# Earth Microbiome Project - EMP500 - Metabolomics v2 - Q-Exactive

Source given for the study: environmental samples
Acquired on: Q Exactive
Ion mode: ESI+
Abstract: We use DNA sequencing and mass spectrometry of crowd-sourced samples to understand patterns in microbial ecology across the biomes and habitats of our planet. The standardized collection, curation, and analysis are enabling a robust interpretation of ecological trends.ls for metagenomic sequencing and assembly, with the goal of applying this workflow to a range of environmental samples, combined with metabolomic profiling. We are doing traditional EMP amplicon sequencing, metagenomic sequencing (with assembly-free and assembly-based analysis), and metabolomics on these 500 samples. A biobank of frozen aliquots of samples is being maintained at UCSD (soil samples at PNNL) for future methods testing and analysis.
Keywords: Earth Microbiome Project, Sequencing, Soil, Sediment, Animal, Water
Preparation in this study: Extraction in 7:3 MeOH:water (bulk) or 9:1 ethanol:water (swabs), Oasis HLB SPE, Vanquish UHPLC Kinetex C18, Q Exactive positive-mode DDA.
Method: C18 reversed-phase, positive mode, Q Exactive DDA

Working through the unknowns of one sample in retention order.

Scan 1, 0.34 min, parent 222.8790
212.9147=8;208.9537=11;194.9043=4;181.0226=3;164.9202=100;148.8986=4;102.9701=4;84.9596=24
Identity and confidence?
Likely inorganic or metal-containing ion.

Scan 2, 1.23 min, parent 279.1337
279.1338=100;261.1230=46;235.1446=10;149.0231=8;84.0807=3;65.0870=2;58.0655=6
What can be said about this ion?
Ion formula probably C14H19N2O4+. This ion alone may not settle the call.
Peak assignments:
  58.0655 C3H8N+
  84.0807 C5H10N+
  149.0231 C8H5O3+
  235.1446 C13H19N2O2+ (CO2 lost)
  261.1230 C14H17N2O3+ (H2O lost)
  279.1338 precursor

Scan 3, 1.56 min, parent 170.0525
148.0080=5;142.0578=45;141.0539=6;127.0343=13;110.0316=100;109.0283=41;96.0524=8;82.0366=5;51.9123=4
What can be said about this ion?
Ion formula probably C8H9O4+. The selected precursor is its M+1 isotope peak.

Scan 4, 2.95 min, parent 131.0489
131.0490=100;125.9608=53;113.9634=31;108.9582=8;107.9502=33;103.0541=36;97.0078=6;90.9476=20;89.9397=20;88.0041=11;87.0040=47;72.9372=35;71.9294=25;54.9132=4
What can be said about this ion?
The ion is C9H7O+. Some main peaks are unassigned, so the spectrum may be mixed.

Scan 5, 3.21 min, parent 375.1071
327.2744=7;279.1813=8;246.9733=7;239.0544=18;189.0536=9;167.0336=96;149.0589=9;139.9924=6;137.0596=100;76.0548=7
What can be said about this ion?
Ion formula probably C19H19O8+.
Peak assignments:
  137.0596 C8H9O2+
  149.0589 C9H9O2+
  167.0336 C8H7O4+
  189.0536 C11H9O3+
  239.0544 C11H11O6+

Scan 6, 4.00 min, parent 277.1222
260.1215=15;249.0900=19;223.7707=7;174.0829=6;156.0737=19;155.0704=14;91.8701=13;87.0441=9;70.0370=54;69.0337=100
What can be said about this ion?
The ion is C19H17O2+. This scan alone may not settle the call.
Peak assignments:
  69.0337 C4H5O+
  87.0441 C4H7O2+
  249.0900 C17H13O2+ (C2H4 lost)

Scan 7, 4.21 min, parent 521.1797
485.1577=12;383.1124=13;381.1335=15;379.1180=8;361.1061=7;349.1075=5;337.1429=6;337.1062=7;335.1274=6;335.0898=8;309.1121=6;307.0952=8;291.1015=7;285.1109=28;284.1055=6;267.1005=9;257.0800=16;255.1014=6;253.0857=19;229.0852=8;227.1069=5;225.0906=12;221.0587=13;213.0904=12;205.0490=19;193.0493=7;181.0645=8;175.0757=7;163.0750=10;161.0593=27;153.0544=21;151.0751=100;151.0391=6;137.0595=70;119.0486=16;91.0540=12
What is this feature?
Ion C29H29O9+, likely [M+H]+ of C29H28O9; structure open.
Peak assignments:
  91.0540 C7H7+
  119.0486 C8H7O+
  137.0595 C8H9O2+
  151.0391 C8H7O3+
  151.0751 C9H11O2+
  153.0544 C8H9O3+
  161.0593 C10H9O2+
  163.0750 C10H11O2+
  175.0757 C11H11O2+
  181.0645 C13H9O+
  193.0493 C10H9O4+
  205.0490 C11H9O4+
  213.0904 C14H13O2+
  221.0587 C15H9O2+
  225.0906 C15H13O2+
  227.1069 C15H15O2+
  229.0852 C14H13O3+
  253.0857 C16H13O3+
  255.1014 C16H15O3+
  257.0800 C15H13O4+
  267.1005 C17H15O3+
  285.1109 C17H17O4+
  291.1015 C19H15O3+
  307.0952 C19H15O4+
  309.1121 C19H17O4+
  335.1274 C21H19O4+
  337.1062 C20H17O5+
  337.1429 C21H21O4+
  349.1075 C21H17O5+
  361.1061 C22H17O5+
  379.1180 C22H19O6+
  381.1335 C22H21O6+
  383.1124 C21H19O7+
  485.1577 C29H25O7+ (2 H2O lost)

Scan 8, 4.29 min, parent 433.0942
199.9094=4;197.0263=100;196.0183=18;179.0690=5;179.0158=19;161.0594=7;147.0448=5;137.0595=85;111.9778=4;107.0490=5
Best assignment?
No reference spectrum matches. Formula: undetermined. Small ions: 137.0595 C8H9O2+, 107.0490 C7H7O+.

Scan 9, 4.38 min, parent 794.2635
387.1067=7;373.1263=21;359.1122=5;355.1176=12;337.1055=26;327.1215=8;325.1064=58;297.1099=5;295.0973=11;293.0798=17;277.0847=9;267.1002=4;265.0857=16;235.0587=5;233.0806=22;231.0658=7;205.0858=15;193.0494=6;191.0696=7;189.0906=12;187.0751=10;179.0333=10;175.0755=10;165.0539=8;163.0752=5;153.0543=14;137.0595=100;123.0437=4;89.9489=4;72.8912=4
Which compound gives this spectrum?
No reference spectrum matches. Formula: undetermined. Small ions: 153.0543 C8H9O3+, 137.0595 C8H9O2+.

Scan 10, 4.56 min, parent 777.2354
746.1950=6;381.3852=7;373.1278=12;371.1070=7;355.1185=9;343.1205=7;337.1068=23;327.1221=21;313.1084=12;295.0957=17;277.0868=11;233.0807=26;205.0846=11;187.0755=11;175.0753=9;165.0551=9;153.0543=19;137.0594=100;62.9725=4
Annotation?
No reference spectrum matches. Formula: undetermined. Small ions: 153.0543 C8H9O3+, 137.0594 C8H9O2+.

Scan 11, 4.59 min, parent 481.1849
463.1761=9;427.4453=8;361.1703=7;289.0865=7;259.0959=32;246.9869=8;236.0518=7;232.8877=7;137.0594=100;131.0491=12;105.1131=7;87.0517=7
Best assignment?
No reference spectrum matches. Formula: undetermined. Small ions: 137.0594 C8H9O2+, 105.1131 C3H13N4+.

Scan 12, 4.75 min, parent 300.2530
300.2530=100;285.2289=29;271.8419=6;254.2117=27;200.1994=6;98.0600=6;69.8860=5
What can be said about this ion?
Ion formula probably C17H34NO3+.
Peak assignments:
  98.0600 C5H8NO+
  254.2117 C15H28NO2+ (C2H6O lost)
  300.2530 precursor

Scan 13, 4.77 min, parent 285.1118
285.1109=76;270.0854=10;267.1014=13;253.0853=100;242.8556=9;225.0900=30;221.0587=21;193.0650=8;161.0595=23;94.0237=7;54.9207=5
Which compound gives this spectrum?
[M+H-H2O]+ of C17H18O5; a weak lead is guaiacyl chalcone, COc1cc(C=CC(O)c2ccc(O)c(OC)c2)ccc1O or something close to it.
Structure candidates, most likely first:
  32% guaiacyl chalcone, COc1cc(C=CC(O)c2ccc(O)c(OC)c2)ccc1O as [M+H-H2O]+
  4% COc1cc(C=C=Cc2ccc(O)c(OC)c2)ccc1O as [M+H]+
  64% not listed
Peak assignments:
  161.0595 C10H9O2+
  193.0650 C14H9O+ (C3H8O3 lost)
  221.0587 C15H9O2+ (C2H8O2 lost)
  225.0900 C15H13O2+ (C2H4O2 lost)
  253.0853 C16H13O3+ (CH4O lost)
  267.1014 C17H15O3+ (H2O lost)
  285.1109 precursor

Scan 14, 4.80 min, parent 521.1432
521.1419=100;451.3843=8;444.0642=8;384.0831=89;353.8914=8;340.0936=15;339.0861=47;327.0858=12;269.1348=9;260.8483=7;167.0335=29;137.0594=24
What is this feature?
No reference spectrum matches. Tentative formulas, best first: C28H25O10+ (score 0.89, explains 71%). Top candidate: [M+H]+ of C28H24O10. Assuming C28H25O10+: fragment formulas: 339.0861 C19H15O6+, 327.0858 C18H15O6+, 167.0335 C8H7O4+, 137.0594 C8H9O2+.

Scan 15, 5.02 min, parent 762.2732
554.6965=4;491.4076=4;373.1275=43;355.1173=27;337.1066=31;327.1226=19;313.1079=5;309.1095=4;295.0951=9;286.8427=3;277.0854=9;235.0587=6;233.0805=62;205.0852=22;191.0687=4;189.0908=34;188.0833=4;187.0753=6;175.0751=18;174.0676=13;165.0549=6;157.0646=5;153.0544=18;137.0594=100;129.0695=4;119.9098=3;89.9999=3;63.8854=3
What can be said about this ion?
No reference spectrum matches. Formula: undetermined. Small ions: 153.0544 C8H9O3+, 137.0594 C8H9O2+.

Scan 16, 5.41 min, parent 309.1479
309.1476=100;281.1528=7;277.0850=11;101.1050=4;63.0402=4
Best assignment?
The ion is C20H21O3+. This scan alone may not settle the call.
